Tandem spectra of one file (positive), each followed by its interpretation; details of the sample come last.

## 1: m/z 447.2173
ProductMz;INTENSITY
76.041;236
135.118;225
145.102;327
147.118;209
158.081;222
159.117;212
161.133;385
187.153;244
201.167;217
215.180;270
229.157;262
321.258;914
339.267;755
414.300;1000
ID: By mass alone: 161.133 C12H17+, 159.117 C12H15+, 145.102 C11H13+. Formula: undetermined. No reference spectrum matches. tR 305 s.

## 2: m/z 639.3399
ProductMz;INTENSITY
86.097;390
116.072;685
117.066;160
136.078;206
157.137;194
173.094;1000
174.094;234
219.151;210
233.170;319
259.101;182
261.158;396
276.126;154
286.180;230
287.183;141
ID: By mass alone: 117.066 C4H9N2O2+, 116.072 C5H10NO2+, 86.097 C5H12N+. Formula: undetermined. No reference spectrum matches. tR 200 s.

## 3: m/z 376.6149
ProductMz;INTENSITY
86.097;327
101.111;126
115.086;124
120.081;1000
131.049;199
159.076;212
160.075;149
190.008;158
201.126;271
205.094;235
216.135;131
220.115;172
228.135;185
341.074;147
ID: By mass alone: 120.081 C8H10N+, 86.097 C5H12N+. Formula: undetermined. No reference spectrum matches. tR 99 s.

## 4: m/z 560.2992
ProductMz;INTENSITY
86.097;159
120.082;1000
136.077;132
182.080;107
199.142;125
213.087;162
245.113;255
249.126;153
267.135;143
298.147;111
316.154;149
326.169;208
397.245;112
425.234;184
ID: By mass alone: 120.082 C8H10N+, 86.097 C5H12N+. Formula: undetermined. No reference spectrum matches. tR 190 s.

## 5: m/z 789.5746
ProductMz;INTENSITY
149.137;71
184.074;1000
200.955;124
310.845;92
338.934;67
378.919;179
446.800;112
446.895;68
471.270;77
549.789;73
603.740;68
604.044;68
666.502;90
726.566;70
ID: Ion formula probably C42H82N2O9P+. tR 400 s.
Peak assignments: m/z 184.074 C5H15NO4P+

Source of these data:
Organism or sample type: Flavonifractor plautii
Acquired on: maXis
Preparation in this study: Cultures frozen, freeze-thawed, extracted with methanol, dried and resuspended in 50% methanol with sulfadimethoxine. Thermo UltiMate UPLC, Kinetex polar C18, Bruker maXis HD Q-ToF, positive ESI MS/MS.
Extract: methanol
Method: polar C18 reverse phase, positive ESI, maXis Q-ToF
Material: bacterial culture
Medium: fecal culture medium with bile salts
Time: 72 h anaerobic incubation
Strain: Clostridium orbiscindens CC43_001K
Data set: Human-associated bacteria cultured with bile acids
